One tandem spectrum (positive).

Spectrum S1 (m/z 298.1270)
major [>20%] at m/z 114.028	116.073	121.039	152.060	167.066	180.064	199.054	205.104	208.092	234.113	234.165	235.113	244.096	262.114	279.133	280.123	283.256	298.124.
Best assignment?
Neutral losses: 3 H2O to 244.096, CH2O2 + H2O to 234.113. Fragments with one fitting formula: 116.073 C5H10NO2+. Eluted at 0.8 min.

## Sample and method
Organism or sample type: Homo sapiens
Instrument: maXis
Material: skin swab, chest
Method: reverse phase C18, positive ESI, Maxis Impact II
Time: Week 12
Clinical group: healthy
Title: Lululemon clothes study
MassIVE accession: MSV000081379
